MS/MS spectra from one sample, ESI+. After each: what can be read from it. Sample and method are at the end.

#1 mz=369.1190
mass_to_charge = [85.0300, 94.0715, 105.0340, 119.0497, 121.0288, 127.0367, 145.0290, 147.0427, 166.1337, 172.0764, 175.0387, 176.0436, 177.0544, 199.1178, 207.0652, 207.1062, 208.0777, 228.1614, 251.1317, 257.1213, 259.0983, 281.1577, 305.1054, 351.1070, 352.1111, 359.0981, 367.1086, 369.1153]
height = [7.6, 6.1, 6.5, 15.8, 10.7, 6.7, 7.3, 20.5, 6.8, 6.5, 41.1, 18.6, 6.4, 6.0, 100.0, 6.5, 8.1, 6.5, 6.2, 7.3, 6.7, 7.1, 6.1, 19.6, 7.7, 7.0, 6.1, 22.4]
Best ion formula, uncertain: C17H21O9+. Likely class: Cinnamic acids and derivatives. RT = 2.9 min.
Assigned peaks: 105.0340 C7H5O+; 119.0497 C8H7O+; 121.0288 C7H5O2+; 145.0290 C9H5O2+; 175.0387 C10H7O3+; 177.0544 C10H9O3+; 207.0652 C11H11O4+; 351.1070 C17H19O8+ (loss of H2O)

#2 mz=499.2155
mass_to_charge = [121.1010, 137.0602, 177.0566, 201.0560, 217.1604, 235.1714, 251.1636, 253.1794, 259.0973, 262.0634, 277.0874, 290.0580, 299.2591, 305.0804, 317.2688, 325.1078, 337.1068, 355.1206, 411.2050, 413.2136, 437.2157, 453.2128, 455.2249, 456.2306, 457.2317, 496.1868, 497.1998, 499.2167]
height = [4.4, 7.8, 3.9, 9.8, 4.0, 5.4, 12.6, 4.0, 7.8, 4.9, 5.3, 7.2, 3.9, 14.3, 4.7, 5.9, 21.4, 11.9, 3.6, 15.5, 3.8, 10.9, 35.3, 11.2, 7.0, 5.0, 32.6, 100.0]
Best ion formula, uncertain: C22H36NaO11+. This spectrum alone may not be enough to confirm it. RT = 2.9 min

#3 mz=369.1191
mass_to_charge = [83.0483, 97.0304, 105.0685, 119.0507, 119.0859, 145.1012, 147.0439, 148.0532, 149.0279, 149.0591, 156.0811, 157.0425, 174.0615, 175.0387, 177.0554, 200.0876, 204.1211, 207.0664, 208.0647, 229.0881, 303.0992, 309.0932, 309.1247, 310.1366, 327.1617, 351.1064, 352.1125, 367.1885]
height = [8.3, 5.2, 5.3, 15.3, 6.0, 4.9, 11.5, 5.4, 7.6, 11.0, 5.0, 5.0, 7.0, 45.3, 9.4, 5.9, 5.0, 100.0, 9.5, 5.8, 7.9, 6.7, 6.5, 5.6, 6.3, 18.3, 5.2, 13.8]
Ion formula C17H21O9+; adduct and structure open. This scan alone may not settle the call. RT = 2.9 min

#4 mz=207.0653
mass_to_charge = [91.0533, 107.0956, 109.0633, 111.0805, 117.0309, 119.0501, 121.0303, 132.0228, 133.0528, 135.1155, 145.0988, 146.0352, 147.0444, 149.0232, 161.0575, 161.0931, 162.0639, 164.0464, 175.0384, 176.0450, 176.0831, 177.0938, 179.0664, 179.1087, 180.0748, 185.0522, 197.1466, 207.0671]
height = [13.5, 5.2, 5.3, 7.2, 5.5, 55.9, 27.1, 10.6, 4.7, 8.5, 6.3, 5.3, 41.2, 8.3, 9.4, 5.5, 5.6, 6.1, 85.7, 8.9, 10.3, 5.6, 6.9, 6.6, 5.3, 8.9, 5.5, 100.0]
Neutral losses: CH4O to 175.0384, C2H4O2 to 147.0444. Formula: undetermined. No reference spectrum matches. RT = 2.9 min

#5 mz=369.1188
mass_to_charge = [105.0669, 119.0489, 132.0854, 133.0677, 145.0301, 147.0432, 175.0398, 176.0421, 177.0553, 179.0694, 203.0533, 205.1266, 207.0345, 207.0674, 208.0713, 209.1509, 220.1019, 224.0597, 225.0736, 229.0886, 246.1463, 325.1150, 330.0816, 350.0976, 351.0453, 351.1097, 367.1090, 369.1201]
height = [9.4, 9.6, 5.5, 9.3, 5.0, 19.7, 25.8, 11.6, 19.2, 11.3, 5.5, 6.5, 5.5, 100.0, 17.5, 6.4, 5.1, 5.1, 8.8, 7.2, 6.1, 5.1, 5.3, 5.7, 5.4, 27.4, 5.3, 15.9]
Ion C17H21O9+, likely [M+H]+ of C17H20O9; structure open. RT = 2.9 min

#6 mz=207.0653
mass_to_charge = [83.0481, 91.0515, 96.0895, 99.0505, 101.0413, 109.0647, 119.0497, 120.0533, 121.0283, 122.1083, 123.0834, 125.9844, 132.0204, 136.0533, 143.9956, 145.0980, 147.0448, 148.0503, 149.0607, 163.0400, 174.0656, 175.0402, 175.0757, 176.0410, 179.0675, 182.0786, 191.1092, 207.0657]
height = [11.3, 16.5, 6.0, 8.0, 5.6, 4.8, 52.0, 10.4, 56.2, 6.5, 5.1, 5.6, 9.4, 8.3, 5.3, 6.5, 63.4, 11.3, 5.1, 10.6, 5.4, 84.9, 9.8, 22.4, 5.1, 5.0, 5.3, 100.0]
Ion formula C11H11O4+; adduct and structure open. This scan alone may not settle the call. RT = 2.9 min.
Assigned peaks: 83.0481 C5H7O+; 109.0647 C7H9O+ (loss of C4H2O3); 119.0497 C8H7O+ (loss of C3H4O3); 121.0283 C7H5O2+ (loss of C4H6O2); 147.0448 C9H7O2+ (loss of C2H4O2); 207.0657 precursor

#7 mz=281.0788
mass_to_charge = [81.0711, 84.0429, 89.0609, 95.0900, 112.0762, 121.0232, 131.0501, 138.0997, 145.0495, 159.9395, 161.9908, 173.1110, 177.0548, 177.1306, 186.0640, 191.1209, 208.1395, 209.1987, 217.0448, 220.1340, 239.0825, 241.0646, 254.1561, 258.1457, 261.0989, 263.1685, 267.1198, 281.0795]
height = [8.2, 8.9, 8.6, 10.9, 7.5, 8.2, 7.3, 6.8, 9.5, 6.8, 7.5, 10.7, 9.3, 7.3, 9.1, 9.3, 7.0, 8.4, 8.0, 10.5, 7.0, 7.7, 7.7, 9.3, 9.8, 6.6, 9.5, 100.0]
Best ion formula, uncertain: C15H14NaO4+. This scan alone may not settle the call. RT = 2.9 min

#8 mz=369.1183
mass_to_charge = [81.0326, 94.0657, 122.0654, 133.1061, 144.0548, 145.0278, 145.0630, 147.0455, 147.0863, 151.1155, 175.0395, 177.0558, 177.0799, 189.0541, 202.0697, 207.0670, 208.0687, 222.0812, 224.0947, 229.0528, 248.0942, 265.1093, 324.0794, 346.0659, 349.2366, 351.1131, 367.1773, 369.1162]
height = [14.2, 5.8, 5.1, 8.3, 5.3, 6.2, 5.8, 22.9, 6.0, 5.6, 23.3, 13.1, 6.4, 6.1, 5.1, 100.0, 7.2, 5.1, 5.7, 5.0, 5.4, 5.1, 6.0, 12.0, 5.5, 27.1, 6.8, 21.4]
Best ion formula, uncertain: C17H21O9+. RT = 2.9 min

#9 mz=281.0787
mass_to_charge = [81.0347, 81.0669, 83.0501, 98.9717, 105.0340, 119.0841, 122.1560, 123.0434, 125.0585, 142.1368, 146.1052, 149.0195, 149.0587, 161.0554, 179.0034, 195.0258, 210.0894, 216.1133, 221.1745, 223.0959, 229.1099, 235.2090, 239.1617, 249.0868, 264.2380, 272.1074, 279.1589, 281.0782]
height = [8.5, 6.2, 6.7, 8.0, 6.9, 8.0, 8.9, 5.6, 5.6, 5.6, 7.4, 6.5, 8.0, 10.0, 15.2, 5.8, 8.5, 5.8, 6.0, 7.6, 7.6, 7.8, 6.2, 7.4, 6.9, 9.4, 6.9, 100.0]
Best ion formula, uncertain: C15H14NaO4+. This scan alone may not settle the call. RT = 2.9 min

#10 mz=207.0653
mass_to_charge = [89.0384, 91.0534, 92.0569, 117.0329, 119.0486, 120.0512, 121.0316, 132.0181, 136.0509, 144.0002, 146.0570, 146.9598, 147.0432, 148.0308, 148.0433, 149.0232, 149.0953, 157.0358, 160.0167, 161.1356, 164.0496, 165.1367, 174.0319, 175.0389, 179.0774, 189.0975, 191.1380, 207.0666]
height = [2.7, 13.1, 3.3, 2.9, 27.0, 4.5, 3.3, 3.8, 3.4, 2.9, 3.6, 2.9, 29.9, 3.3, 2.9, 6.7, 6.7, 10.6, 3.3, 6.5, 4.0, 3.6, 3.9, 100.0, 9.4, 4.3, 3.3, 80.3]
Neutral losses: CH4O to 175.0389, C2H4O2 to 147.0432. Candidate ion formulas, none certain: C11H11O4+ (33% of fragment height). Under C11H11O4+: fragment formulas: 175.0389 C10H7O3+, 149.0232 C8H5O3+, 147.0432 C9H7O2+, 119.0486 C8H7O+, 91.0534 C7H7+. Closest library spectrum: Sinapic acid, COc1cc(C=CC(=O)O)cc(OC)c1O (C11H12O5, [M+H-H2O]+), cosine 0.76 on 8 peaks; too weak to name it. RT = 3.0 min

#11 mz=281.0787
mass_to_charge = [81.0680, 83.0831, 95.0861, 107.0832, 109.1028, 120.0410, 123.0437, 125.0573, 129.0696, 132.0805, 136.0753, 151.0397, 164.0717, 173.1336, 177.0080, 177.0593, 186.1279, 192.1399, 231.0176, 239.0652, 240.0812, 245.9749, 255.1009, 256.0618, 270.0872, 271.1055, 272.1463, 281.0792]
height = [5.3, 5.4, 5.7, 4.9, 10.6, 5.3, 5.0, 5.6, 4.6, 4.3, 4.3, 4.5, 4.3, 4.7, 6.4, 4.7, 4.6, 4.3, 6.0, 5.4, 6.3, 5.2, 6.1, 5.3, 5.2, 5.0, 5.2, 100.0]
Best ion formula, uncertain: C15H14NaO4+. This scan alone may not settle the call. RT = 3.0 min

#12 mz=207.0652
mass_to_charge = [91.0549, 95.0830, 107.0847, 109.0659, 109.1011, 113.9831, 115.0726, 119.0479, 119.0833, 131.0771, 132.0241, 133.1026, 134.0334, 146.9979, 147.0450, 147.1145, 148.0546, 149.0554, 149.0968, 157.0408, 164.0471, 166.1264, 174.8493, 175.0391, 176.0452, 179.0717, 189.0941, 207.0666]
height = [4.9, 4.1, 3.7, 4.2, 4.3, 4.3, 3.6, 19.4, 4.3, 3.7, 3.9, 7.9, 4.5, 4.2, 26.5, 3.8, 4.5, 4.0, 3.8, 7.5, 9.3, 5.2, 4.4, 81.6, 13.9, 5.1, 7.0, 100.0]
Neutral losses: CH4O to 175.0391, C2H4O2 to 147.0450. Formula: undetermined. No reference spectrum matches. RT = 3.0 min

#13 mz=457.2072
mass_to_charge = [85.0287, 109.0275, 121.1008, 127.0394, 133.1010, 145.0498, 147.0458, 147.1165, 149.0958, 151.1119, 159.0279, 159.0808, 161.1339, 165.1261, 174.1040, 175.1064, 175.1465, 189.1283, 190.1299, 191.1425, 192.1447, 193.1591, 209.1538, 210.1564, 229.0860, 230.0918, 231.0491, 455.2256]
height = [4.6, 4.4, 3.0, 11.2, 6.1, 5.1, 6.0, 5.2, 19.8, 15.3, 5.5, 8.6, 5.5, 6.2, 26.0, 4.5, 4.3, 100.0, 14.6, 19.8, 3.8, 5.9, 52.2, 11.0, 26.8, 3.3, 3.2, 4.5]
Ion C22H33O10+, likely [M+H]+ of C22H32O10; structure open. RT = 3.0 min.
Structure candidates for C22H32O10 [M+H]+, most likely first: 19% CC1=CC(=O)CC(C)(C)C1C=CC(C)OC1OC(COC(=O)CC(=O)O)C(O)C(O)C1O (in silico); 81% something else
Assigned peaks: 85.0287 C4H5O2+; 109.0275 C6H5O2+; 127.0394 C6H7O3+; 133.1010 C10H13+; 145.0498 C6H9O4+; 147.1165 C11H15+; 149.0958 C10H13O+; 151.1119 C10H15O+; 159.0279 C6H7O5+; 159.0808 C11H11O+; 174.1040 C12H14O+•; 191.1425 C13H19O+; 193.1591 C13H21O+; 209.1538 C13H21O2+; 229.0860 C14H13O3+

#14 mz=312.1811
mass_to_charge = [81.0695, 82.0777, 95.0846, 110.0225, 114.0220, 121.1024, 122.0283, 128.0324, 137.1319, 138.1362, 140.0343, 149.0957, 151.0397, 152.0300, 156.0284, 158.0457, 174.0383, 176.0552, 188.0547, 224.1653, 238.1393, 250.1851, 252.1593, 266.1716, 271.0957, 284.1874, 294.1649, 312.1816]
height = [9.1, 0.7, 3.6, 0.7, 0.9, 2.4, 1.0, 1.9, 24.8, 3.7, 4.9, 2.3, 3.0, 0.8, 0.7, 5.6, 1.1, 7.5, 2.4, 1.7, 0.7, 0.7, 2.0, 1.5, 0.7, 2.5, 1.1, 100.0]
Ion C16H26NO5+, likely [M+H]+ of C16H25NO5; structure open. RT = 3.0 min.
Assigned peaks: 81.0695 C6H9+; 95.0846 C7H11+; 137.1319 C10H17+; 140.0343 C6H6NO3+; 149.0957 C10H13O+; 151.0397 C8H7O3+; 176.0552 C6H10NO5+; 188.0547 C7H10NO5+; 224.1653 C13H22NO2+ (loss of C3H4O3); 252.1593 C14H22NO3+ (loss of C2H4O2); 312.1816 precursor

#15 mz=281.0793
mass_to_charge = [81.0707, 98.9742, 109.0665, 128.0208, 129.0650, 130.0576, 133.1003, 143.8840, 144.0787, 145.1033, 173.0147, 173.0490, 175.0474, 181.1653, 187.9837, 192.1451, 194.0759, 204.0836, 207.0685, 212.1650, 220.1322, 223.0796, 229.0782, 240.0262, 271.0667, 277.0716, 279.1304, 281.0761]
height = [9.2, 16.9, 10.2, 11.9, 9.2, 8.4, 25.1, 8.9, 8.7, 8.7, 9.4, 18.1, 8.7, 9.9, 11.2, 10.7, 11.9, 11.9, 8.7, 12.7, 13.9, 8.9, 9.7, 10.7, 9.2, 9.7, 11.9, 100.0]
Formula: undetermined. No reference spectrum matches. RT = 3.0 min

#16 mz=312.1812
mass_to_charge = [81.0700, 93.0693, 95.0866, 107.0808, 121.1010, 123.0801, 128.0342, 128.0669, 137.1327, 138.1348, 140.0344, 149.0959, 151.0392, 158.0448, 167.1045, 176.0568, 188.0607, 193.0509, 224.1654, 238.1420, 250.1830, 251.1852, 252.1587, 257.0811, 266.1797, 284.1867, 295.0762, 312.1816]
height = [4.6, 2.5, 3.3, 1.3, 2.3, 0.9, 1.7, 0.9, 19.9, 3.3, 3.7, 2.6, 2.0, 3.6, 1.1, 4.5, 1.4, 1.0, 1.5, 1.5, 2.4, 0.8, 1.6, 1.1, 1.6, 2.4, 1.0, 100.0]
Ion C16H26NO5+, likely [M+H]+ of C16H25NO5; structure open. RT = 3.0 min.
Assigned peaks: 81.0700 C6H9+; 93.0693 C7H9+; 121.1010 C9H13+; 123.0801 C8H11O+; 128.0342 C5H6NO3+; 137.1327 C10H17+; 140.0344 C6H6NO3+; 149.0959 C10H13O+; 151.0392 C8H7O3+; 158.0448 C6H8NO4+; 252.1587 C14H22NO3+ (loss of C2H4O2); 312.1816 precursor

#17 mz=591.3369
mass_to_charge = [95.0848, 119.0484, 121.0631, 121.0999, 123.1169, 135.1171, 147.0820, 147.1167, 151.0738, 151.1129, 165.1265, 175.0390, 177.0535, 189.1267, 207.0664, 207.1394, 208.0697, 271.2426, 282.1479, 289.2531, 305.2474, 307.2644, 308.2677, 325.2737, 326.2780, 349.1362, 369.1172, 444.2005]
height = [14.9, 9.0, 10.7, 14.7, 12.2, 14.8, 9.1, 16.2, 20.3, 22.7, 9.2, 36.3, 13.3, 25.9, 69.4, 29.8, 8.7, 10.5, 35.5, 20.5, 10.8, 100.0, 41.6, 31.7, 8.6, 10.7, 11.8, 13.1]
Low-mass fragments fit 147.1167 C11H15+, 135.1171 C10H15+, 123.1169 C9H15+, 95.0848 C7H11+. Formula: undetermined. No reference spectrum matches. RT = 3.1 min

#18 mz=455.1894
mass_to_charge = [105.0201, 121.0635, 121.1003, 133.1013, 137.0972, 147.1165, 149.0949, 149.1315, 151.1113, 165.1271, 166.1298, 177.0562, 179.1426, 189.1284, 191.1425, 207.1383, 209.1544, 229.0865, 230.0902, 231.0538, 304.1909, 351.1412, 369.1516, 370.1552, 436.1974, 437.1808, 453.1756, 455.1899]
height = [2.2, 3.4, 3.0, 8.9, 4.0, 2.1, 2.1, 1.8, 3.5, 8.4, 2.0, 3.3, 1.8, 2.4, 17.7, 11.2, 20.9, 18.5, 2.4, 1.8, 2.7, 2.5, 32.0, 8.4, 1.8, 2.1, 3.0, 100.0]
Ion C20H32NaO10+, likely [M+Na]+ of C20H32O10; structure open. RT = 3.1 min.
Assigned peaks: 121.1003 C9H13+; 133.1013 C10H13+; 147.1165 C11H15+; 149.1315 C11H17+; 151.1113 C10H15O+; 165.1271 C11H17O+; 179.1426 C12H19O+; 191.1425 C13H19O+; 207.1383 C13H19O2+; 229.0865 C14H13O3+; 351.1412 C16H24NaO7+; 369.1516 C16H26NaO8+ (loss of C4H6O2); 455.1899 precursor

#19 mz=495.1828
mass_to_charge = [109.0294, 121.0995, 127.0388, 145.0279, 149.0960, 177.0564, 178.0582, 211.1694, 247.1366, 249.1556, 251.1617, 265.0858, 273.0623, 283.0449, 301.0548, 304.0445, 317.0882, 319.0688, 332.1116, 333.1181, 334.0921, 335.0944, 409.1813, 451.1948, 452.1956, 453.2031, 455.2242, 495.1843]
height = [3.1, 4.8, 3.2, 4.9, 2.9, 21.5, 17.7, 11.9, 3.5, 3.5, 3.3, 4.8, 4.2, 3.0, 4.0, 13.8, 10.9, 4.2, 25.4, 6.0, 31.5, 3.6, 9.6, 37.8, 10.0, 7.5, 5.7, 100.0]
Best ion formula, uncertain: C22H32NaO11+. This scan alone may not settle the call. RT = 3.1 min

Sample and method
Sample origin: Citrus sinensis
MS platform: maXis 4G
Preparation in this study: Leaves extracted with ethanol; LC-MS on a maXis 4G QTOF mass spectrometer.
Material: leaf
Extract: ethanol
Method: maXis 4G LC-MS
Project: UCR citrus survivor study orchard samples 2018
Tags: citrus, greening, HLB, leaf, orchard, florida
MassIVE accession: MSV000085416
